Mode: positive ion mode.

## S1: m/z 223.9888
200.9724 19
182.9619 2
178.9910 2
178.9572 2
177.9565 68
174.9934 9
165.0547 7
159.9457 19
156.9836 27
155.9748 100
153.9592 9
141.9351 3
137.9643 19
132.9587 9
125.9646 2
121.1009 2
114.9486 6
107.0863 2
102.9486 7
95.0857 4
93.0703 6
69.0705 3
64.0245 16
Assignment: Likely inorganic or metal-containing ion. Retention time: 7.2 min.

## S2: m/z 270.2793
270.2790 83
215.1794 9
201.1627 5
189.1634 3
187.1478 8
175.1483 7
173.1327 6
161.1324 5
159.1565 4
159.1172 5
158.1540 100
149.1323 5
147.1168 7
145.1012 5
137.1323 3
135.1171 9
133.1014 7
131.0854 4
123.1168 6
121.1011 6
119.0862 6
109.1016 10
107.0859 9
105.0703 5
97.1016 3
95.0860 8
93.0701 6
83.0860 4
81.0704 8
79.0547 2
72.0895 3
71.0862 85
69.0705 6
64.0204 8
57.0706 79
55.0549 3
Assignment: By mass alone: 158.1540 C9H20NO+, 71.0862 C5H11+, 69.0705 C5H9+. Formula: undetermined. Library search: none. Retention time: 7.2 min.

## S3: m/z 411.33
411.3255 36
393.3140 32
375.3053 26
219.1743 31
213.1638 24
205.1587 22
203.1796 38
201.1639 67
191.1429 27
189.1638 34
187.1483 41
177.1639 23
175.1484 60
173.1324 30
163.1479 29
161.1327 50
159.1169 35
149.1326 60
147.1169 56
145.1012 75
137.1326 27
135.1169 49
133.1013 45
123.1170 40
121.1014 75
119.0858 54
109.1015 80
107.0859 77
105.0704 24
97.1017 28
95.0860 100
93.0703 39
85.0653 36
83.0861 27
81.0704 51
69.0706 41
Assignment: By mass alone: 173.1324 C13H17+, 163.1479 C12H19+, 161.1327 C12H17+, 159.1169 C12H15+, 149.1326 C11H17+, 147.1169 C11H15+, 145.1012 C11H13+, 137.1326 C10H17+, 135.1169 C10H15+, 123.1170 C9H15+, 119.0858 C9H11+, 109.1015 C8H13+, 107.0859 C8H11+, 105.0704 C8H9+, 97.1017 C7H13+, 95.0860 C7H11+, 93.0703 C7H9+, 85.0653 C5H9O+, 83.0861 C6H11+, 81.0704 C6H9+. Formula: undetermined. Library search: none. Retention time: 7.2 min.

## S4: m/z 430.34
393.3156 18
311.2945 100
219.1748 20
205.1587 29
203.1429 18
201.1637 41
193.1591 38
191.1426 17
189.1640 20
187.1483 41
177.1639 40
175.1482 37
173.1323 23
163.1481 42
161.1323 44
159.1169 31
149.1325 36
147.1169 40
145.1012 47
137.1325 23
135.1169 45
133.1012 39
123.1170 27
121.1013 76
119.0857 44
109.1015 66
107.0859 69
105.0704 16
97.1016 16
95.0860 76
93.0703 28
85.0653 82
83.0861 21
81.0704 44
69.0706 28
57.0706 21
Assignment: Tentative composition C28H45O3+. What was isolated is the M+1 isotope of that ion. Retention time: 7.2 min.

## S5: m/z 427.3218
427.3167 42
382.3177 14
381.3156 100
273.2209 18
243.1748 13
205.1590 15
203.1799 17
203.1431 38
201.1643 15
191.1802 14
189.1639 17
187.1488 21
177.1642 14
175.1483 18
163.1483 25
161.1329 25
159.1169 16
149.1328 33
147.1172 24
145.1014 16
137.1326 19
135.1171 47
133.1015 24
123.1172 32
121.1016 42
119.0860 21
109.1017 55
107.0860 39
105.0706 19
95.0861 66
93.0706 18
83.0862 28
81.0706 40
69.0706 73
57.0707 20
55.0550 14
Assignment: By mass alone: 163.1483 C12H19+, 161.1329 C12H17+, 159.1169 C12H15+, 149.1328 C11H17+, 147.1172 C11H15+, 145.1014 C11H13+, 137.1326 C10H17+, 135.1171 C10H15+, 123.1172 C9H15+, 119.0860 C9H11+, 109.1017 C8H13+, 107.0860 C8H11+, 95.0861 C7H11+. Formula: undetermined. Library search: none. Retention time: 7.2 min.

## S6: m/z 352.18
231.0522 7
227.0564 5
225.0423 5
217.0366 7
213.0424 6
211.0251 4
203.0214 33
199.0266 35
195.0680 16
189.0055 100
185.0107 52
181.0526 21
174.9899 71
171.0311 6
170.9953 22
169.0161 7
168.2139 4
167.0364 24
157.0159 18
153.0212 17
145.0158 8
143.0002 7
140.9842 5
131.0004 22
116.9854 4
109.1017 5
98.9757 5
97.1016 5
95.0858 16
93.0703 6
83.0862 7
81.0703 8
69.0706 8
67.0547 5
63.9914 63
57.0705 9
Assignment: Likely metal adduct ion. Retention time: 7.2 min.

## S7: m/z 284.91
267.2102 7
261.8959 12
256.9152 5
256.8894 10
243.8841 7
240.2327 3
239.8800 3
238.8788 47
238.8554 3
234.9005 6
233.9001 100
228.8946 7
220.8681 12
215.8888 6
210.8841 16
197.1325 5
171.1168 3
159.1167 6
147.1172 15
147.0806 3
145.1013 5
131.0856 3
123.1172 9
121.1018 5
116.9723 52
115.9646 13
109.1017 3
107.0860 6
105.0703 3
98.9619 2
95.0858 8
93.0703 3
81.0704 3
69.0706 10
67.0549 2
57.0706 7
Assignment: Likely inorganic or metal-containing ion. Retention time: 7.2 min.

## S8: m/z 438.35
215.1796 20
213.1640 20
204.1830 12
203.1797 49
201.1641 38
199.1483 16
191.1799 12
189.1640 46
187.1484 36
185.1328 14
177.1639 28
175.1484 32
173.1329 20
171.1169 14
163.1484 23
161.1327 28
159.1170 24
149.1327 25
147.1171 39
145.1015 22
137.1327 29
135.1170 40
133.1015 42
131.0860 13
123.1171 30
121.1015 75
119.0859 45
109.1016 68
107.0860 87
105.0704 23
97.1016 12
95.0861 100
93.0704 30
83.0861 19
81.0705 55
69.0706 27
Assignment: By mass alone: 173.1329 C13H17+, 171.1169 C13H15+, 163.1484 C12H19+, 161.1327 C12H17+, 159.1170 C12H15+, 149.1327 C11H17+, 147.1171 C11H15+, 145.1015 C11H13+, 137.1327 C10H17+, 135.1170 C10H15+, 131.0860 C10H11+, 123.1171 C9H15+, 119.0859 C9H11+, 109.1016 C8H13+, 107.0860 C8H11+, 105.0704 C8H9+, 97.1016 C7H13+, 95.0861 C7H11+, 93.0704 C7H9+, 83.0861 C6H11+, 81.0705 C6H9+. Formula: undetermined. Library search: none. Retention time: 7.2 min.

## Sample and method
Organism: Euphorbiaceae
Instrument: Q-Exactive Plus
Preparation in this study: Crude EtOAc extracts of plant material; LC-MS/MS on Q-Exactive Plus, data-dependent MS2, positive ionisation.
Run details: extract: ethyl acetate; method: Q-Exactive Plus, ddMS2, positive mode; setting: New Caledonia; material: plant crude extract
Dataset: New Caledonian Euphorbiaceae part2
Accession: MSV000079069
